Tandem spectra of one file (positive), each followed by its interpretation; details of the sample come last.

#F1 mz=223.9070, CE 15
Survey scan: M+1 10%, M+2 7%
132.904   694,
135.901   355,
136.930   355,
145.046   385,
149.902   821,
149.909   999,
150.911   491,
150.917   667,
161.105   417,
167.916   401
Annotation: Reads as inorganic or metal-containing ion. This scan alone may not settle the call. Observed at 19 s.

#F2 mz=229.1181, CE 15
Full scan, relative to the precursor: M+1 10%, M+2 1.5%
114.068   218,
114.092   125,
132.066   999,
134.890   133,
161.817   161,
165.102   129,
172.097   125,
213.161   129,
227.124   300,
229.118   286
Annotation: Losses from the precursor: CH2O2 + H2O to 165.102. Likely formula C10H16N2O4 ([M+H]+, ion C10H17N2O4+). This scan alone may not settle the call. Observed at 47 s.

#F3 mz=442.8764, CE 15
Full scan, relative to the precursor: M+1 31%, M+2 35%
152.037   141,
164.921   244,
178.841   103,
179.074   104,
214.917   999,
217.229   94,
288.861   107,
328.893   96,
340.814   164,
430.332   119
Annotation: Reads as inorganic or metal-containing ion. This scan alone may not settle the call. Observed at 38 s.

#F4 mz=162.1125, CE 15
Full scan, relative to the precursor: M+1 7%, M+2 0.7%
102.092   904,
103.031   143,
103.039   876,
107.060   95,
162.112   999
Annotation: Losses from the precursor: C3H9N to 103.039, C2H4O2 to 102.092. Composition C7H16NO3+; not identified further. Likely class: Organonitrogen compounds. This scan alone may not settle the call. Observed at 43 s.

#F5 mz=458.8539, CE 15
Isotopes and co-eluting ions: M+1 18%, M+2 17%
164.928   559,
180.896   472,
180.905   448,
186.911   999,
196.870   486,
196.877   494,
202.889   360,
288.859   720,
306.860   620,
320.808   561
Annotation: Reads as inorganic or metal-containing ion. This scan alone may not settle the call. Observed at 40 s.

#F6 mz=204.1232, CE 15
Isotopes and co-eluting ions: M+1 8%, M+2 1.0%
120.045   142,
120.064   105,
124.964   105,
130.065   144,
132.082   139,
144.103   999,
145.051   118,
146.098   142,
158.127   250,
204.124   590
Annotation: Losses from the precursor: C2H4O2 to 144.103. Assigned ions: 144.103 C7H14NO2+, 120.045 C7H6NO+. Ion formula probably C9H18NO4+. Observed at 51 s.

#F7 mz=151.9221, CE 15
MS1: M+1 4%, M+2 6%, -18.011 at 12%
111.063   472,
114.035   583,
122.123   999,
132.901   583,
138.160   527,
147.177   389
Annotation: Reads as inorganic or metal-containing ion. This scan alone may not settle the call. Observed at 26 s.

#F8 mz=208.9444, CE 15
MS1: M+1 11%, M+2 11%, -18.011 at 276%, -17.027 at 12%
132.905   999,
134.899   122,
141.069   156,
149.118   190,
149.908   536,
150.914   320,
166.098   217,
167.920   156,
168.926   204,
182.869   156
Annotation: Reads as inorganic or metal-containing ion. This scan alone may not settle the call. Observed at 31 s.

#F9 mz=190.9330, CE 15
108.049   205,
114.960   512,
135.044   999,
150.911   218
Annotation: Reads as inorganic or metal-containing ion. This scan alone may not settle the call. Observed at 25 s.

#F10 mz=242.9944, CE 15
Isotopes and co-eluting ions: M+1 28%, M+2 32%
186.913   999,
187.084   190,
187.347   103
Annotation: Reads as inorganic or metal-containing ion. This scan alone may not settle the call. Observed at 40 s.

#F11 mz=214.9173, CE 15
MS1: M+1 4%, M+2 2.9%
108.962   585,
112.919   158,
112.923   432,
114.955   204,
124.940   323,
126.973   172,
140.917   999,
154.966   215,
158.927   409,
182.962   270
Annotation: Reads as inorganic or metal-containing ion. Observed at 36 s.

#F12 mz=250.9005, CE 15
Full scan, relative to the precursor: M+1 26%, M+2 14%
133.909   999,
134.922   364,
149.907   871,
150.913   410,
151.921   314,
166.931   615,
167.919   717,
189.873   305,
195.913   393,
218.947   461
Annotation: Reads as inorganic or metal-containing ion. This scan alone may not settle the call. Observed at 32 s.

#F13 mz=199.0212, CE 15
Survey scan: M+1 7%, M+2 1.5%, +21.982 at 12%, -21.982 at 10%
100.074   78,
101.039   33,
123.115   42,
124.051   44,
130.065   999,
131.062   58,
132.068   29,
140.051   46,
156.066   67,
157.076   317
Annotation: Ion formula probably C6H8NaO6+. This ion alone may not settle the call. Some main peaks are unassigned, so the spectrum may be mixed. Observed at 55 s.

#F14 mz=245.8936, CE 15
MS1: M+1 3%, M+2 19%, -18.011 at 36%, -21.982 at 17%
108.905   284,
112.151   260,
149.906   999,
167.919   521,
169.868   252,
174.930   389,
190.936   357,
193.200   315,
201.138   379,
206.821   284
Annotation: Reads as inorganic or metal-containing ion. This scan alone may not settle the call. Observed at 31 s.

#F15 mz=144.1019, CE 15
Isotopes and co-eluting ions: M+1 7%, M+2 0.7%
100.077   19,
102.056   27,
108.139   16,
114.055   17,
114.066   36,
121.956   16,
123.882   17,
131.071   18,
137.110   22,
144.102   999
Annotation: Losses from the precursor: C3H6 to 102.056. Fragments: 114.055 C5H8NO2+, 102.056 C4H8NO2+, 100.077 C5H10NO+. Ion formula probably C7H14NO2+. Observed at 46 s.

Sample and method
Acquired on: Waters SYNAPT G2-S
